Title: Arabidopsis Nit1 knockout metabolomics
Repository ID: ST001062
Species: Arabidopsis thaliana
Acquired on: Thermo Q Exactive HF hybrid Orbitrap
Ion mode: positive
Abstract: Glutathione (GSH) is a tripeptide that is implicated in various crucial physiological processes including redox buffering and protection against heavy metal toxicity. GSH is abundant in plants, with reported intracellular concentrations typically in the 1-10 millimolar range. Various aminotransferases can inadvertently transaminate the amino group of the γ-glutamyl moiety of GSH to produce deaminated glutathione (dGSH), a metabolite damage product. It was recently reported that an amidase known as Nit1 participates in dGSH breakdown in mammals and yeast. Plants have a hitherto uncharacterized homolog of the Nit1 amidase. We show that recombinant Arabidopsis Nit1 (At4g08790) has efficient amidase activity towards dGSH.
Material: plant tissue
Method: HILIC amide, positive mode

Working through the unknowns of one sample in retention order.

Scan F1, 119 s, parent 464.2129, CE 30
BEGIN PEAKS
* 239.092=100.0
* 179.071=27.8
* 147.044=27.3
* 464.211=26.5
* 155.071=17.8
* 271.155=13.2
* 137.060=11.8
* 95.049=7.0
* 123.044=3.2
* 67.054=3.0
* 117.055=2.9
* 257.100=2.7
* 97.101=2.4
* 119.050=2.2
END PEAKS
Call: Tentative composition C20H34NO11+.
Peaks:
- m/z 95.049 C6H7O+
- m/z 137.060 C8H9O2+
- m/z 147.044 C9H7O2+
- m/z 155.071 C8H11O3+
- m/z 179.071 C10H11O3+
- m/z 239.092 C12H15O5+
- m/z 271.155 C14H23O5+ loss of C6H11NO6
- m/z 464.211 C20H34NO11+ (precursor)

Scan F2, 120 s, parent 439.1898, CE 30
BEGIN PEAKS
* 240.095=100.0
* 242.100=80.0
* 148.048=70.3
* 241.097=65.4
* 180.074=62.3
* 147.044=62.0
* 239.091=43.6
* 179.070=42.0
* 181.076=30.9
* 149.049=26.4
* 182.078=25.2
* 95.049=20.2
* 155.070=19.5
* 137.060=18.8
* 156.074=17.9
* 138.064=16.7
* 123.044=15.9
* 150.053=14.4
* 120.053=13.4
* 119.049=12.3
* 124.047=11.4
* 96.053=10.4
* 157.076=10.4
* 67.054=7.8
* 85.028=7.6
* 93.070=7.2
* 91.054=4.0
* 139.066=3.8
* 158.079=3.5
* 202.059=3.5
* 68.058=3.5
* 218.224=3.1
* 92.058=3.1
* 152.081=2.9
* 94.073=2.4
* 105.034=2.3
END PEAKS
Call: Low-mass fragments fit 155.070 C8H11O3+, 137.060 C8H9O2+, 123.044 C7H7O2+, 95.049 C6H7O+, 93.070 C7H9+, 85.028 C4H5O2+, 67.054 C5H7+.

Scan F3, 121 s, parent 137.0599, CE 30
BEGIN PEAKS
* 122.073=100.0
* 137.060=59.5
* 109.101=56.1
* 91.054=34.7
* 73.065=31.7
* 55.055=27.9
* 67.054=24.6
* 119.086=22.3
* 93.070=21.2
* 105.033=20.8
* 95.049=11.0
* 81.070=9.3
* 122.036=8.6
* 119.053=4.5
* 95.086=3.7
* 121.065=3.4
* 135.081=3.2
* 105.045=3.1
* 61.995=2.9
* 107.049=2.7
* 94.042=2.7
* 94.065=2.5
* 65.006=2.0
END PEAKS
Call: Likely formula C8H8O2 ([M+H]+, ion C8H9O2+). The spectrum may be mixed.

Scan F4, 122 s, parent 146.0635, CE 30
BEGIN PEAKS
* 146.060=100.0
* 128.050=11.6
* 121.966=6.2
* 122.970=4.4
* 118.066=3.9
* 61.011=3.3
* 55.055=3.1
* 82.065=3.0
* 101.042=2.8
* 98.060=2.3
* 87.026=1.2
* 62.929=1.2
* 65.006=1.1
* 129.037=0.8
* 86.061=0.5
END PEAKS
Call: Low-mass fragments fit 98.060 C5H8NO+, 82.065 C5H8N+, 55.055 C4H7+. The spectrum may be mixed.

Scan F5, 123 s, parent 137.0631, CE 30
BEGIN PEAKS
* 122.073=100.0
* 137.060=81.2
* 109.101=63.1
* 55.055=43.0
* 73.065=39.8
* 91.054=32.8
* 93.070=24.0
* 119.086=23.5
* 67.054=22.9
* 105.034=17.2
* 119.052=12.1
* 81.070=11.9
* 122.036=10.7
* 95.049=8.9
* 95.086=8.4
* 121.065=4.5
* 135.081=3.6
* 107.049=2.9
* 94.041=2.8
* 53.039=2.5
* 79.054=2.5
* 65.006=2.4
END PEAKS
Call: Low-mass fragments fit 73.065 C4H9O+. The spectrum may be mixed.

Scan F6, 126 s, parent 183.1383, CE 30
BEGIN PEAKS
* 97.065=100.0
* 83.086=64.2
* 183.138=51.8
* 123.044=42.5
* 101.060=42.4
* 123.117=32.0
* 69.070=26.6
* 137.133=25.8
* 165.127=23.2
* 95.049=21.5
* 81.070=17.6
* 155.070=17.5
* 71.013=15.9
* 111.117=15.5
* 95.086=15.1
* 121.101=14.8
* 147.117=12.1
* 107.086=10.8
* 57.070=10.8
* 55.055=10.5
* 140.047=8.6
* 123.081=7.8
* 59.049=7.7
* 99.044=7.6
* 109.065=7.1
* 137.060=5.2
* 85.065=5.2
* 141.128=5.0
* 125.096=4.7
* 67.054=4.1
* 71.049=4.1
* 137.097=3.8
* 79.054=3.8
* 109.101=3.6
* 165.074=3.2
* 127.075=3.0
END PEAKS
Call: Likely formula C11H18O2 ([M+H]+, ion C11H19O2+).
Peaks:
- m/z 55.055 C4H7+ loss of C7H12O2
- m/z 57.070 C4H9+ loss of C7H10O2
- m/z 59.049 C3H7O+ loss of C8H12O
- m/z 67.054 C5H7+ loss of C6H12O2
- m/z 69.070 C5H9+ loss of C6H10O2
- m/z 71.013 C3H3O2+ loss of C8H16
- m/z 71.049 C4H7O+ loss of C7H12O
- m/z 81.070 C6H9+ loss of C5H10O2
- m/z 83.086 C6H11+ loss of C5H8O2
- m/z 85.065 C5H9O+ loss of C6H10O
- m/z 95.049 C6H7O+ loss of C5H12O
- m/z 95.086 C7H11+ loss of C4H8O2
- m/z 97.065 C6H9O+ loss of C5H10O
- m/z 99.044 C5H7O2+ loss of C6H12
- m/z 101.060 C5H9O2+ loss of C6H10
- m/z 107.086 C8H11+ loss of C3H8O2
- m/z 109.065 C7H9O+ loss of C4H10O
- m/z 111.117 C8H15+ loss of C3H4O2
- m/z 121.101 C9H13+ loss of C2H6O2
- m/z 123.081 C8H11O+ loss of C3H8O
- m/z 123.117 C9H15+ loss of C2H4O2
- m/z 125.096 C8H13O+ loss of C3H6O
- m/z 137.133 C10H17+ loss of CH2O2
- m/z 141.128 C9H17O+ loss of C2H2O
- m/z 147.117 C11H15+ loss of 2 H2O
- m/z 165.127 C11H17O+ loss of H2O
- m/z 183.138 C11H19O2+ (precursor)

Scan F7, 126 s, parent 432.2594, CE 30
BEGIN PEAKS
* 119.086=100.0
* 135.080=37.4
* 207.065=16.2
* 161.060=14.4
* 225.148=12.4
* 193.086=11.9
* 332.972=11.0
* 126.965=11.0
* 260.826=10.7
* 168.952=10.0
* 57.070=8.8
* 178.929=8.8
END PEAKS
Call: Tentative composition C21H38NO8+.
Peaks:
- m/z 57.070 C4H9+
- m/z 119.086 C9H11+
- m/z 135.080 C9H11O+
- m/z 161.060 C10H9O2+
- m/z 193.086 C11H13O3+
- m/z 207.065 C11H11O4+
- m/z 225.148 C13H21O3+

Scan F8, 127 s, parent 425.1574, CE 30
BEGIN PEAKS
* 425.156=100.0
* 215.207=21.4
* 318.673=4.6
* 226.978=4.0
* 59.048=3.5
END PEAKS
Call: The ion is C19H30KO8+. This ion alone may not settle the call.

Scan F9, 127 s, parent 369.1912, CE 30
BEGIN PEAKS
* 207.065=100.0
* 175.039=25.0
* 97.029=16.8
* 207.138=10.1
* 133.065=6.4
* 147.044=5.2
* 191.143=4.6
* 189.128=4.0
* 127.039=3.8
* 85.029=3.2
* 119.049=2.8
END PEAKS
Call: Tentative composition C19H29O7+. The spectrum may be mixed.
Peaks:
- m/z 97.029 C5H5O2+
- m/z 133.065 C9H9O+
- m/z 147.044 C9H7O2+
- m/z 175.039 C10H7O3+ loss of C9H22O4
- m/z 191.143 C13H19O+ loss of C6H10O6
- m/z 207.065 C11H11O4+ loss of C8H18O3
- m/z 207.138 C13H19O2+ loss of C6H10O5

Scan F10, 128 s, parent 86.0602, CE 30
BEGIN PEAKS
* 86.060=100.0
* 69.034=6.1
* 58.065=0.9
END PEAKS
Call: Likely formula C4H7NO ([M+H]+, ion C4H8NO+).
Peaks:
- m/z 58.065 C3H8N+ loss of CO
- m/z 69.034 C4H5O+ loss of NH3
- m/z 86.060 C4H8NO+ (precursor)

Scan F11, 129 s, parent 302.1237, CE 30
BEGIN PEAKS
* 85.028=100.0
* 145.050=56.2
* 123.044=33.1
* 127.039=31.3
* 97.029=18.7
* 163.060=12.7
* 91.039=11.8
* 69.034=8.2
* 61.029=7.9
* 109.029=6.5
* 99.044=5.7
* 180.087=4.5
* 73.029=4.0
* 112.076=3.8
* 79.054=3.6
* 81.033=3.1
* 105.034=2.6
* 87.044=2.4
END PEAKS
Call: [M+NH4]+ of C13H16O7; probably Benzoyl-beta-D-glucoside, O=C(OC1OC(CO)C(O)C(O)C1O)c1ccccc1 or a near isomer.
Possible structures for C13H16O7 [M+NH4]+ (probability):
- Benzoyl-beta-D-glucoside, O=C(OC1OC(CO)C(O)C(O)C1O)c1ccccc1 (0.71)
- O=C(OC(CO)C1OC(O)C(O)C1O)c1ccccc1 (0.03)
- something else (0.26)
Peaks:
- m/z 61.029 C2H5O2+
- m/z 69.034 C4H5O+
- m/z 85.028 C4H5O2+
- m/z 91.039 C3H7O3+
- m/z 97.029 C5H5O2+
- m/z 99.044 C5H7O2+
- m/z 109.029 C6H5O2+ loss of C7H15NO5
- m/z 123.044 C7H7O2+ loss of C6H13NO5
- m/z 127.039 C6H7O3+ loss of C7H13NO4
- m/z 145.050 C6H9O4+ loss of C7H11NO3
- m/z 163.060 C6H11O5+ loss of C7H9NO2
- m/z 180.087 C6H14NO5+ loss of C7H6O2

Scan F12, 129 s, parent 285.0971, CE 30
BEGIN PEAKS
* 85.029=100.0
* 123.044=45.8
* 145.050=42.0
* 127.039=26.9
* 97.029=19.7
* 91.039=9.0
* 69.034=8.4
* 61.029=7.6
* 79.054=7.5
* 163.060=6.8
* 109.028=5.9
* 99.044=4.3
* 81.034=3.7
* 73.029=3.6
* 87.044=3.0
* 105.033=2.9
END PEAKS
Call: [M+H]+ of C13H16O7; a weak lead is Benzoyl-beta-D-glucoside, O=C(OC1OC(CO)C(O)C(O)C1O)c1ccccc1 or something close to it.
Possible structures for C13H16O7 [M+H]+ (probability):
- Benzoyl-beta-D-glucoside, O=C(OC1OC(CO)C(O)C(O)C1O)c1ccccc1 (0.64)
- something else (0.36)
Peaks:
- m/z 61.029 C2H5O2+
- m/z 69.034 C4H5O+
- m/z 79.054 C6H7+
- m/z 85.029 C4H5O2+
- m/z 91.039 C3H7O3+ loss of C10H10O4
- m/z 97.029 C5H5O2+ loss of C8H12O5
- m/z 99.044 C5H7O2+ loss of C8H10O5
- m/z 109.028 C6H5O2+ loss of C7H12O5
- m/z 123.044 C7H7O2+ loss of C6H10O5
- m/z 127.039 C6H7O3+ loss of C7H10O4
- m/z 145.050 C6H9O4+ loss of C7H8O3
- m/z 163.060 C6H11O5+ loss of C7H6O2

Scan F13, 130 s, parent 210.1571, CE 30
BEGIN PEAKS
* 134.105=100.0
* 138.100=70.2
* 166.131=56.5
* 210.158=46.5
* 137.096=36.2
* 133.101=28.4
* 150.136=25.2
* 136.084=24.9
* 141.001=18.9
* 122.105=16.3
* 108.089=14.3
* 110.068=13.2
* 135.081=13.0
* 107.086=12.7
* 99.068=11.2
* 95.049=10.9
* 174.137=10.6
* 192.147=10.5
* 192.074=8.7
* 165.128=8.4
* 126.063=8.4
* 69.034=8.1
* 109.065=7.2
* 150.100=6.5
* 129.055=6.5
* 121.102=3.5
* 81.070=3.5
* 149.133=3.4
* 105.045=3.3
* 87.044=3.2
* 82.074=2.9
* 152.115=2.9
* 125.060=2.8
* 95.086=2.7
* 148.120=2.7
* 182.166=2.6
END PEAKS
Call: The ion is C13H21O2+. The selected precursor is its M+1 isotope peak.

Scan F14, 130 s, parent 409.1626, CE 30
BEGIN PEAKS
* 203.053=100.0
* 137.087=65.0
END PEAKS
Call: Tentative composition C22H26NaO6+. A better scan would help confirm this.
Peaks:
- m/z 203.053 C6H12NaO6+

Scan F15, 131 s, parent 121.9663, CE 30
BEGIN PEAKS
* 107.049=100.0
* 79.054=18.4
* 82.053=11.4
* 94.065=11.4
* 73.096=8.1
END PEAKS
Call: Unknown.

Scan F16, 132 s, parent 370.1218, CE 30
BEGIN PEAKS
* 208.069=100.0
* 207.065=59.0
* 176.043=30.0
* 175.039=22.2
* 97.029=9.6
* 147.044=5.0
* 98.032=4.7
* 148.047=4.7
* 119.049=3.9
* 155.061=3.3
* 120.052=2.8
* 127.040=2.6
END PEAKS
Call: The ion is C17H21O9+. The selected precursor is its M+1 isotope peak.
